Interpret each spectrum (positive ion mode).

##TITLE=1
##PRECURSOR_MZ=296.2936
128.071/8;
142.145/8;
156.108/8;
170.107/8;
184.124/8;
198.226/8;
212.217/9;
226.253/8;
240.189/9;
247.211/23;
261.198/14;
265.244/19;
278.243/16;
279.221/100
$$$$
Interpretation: Ion formula probably C19H38NO+. A better scan would help confirm this. Much of the strong signal is not assigned to this ion. RT = 25.7 min

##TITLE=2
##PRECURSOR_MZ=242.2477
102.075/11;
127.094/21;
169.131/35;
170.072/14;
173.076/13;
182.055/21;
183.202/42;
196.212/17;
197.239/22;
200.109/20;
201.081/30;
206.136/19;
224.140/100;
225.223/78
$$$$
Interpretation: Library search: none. No formula scored well. RT = 25.9 min

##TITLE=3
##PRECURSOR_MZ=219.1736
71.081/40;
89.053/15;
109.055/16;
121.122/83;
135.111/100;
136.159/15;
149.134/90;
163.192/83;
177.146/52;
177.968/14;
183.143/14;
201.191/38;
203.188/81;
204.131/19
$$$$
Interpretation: Ion formula probably C15H23O+. A better scan would help confirm this. Much of the strong signal is not assigned to this ion. RT = 25.8 min

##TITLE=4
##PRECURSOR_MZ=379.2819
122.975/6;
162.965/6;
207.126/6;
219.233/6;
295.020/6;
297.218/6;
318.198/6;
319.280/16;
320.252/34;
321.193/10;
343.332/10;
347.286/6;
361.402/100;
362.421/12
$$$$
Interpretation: Ion formula C21H40NaO4+; adduct and structure open. This ion alone may not settle the call. RT = 25.9 min

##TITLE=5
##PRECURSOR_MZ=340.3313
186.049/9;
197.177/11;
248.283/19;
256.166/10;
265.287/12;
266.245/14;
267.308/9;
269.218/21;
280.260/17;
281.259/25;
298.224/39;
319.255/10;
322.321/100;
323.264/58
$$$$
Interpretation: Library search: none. No formula scored well. Mass differences fit H2O to 322.321, C3H9N to 281.259. RT = 25.7 min

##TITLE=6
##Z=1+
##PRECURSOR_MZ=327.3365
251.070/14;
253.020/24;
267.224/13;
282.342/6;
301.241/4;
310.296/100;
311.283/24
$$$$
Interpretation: Ion formula C20H43N2O+; adduct and structure open. A better scan would help confirm this. RT = 25.4 min

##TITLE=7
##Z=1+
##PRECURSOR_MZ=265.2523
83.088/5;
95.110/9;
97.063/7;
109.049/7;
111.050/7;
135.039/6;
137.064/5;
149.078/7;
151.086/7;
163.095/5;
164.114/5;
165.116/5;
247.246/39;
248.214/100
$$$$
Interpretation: Ion formula probably C18H33O+. RT = 25.3 min

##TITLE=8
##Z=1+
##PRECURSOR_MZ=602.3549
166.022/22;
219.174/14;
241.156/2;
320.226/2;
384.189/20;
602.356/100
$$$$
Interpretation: [M+Na]+ of C34H49N3O5, probably Cn1c(=O)n(Cc2cc(C(C)(C)C)c(O)c(C(C)(C)C)c2)c(=O)n(Cc2cc(C(C)(C)C)c(O)c(C(C)(C)C)c2)c1=O. Estimated probability 0.77. RT = 25.6 min.
Ranked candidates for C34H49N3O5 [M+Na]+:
- Cn1c(=O)n(Cc2cc(C(C)(C)C)c(O)c(C(C)(C)C)c2)c(=O)n(Cc2cc(C(C)(C)C)c(O)c(C(C)(C)C)c2)c1=O, p=77%
- something else, p=23%

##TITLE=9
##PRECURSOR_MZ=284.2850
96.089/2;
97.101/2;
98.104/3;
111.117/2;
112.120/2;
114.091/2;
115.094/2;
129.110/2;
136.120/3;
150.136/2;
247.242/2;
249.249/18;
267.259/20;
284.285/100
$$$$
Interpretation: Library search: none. No formula scored well. Mass differences fit NH3 to 267.259, H2O + NH3 to 249.249. RT = 25.4 min

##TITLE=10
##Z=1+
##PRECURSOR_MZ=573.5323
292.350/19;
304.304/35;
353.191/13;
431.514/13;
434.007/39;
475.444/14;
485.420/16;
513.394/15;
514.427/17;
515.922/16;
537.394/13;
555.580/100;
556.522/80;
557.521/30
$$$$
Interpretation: Ion formula C35H70N2NaO2+; adduct and structure open. This ion alone may not settle the call. Much of the strong signal is not assigned to this ion. RT = 25.2 min

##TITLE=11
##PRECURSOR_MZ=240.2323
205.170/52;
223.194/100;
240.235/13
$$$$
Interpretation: Ion formula probably C15H30NO+. A better scan would help confirm this. RT = 25.5 min

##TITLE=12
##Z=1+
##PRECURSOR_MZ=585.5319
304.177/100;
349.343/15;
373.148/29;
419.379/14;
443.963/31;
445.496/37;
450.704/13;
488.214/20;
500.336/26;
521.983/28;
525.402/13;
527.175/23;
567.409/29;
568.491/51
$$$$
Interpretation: Ion formula C36H70N2NaO2+; adduct and structure open. This ion alone may not settle the call. RT = 25.4 min

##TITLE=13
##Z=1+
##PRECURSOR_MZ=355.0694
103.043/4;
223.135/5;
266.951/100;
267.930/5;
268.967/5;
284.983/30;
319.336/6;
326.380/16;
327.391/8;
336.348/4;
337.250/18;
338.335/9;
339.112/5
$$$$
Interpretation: Reads as siloxane background ion. A better scan would help confirm this. Estimated probability 0.93. RT = 25.3 min

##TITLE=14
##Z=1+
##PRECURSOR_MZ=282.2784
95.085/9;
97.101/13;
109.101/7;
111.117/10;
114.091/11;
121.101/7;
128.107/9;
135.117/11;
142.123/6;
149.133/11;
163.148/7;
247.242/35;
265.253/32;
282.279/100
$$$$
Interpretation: Tentatively the lipid FA 18:1 amide (C18H35NO, [M+H]+). Estimated probability 0.61. RT = 25.6 min

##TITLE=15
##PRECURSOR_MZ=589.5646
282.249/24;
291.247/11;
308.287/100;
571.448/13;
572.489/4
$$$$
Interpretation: Ion formula probably C38H73N2O2+. A better scan would help confirm this. Much of the strong signal is not assigned to this ion. RT = 25.8 min

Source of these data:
Species: Homo sapiens
MS platform: LTQ Orbitrap Velos
Treatment: MERS-CoV expressing RFP infection
Time: 7 hours
Method: lipidomics, positive mode
Material: Calu-3 2B4 cells
Project: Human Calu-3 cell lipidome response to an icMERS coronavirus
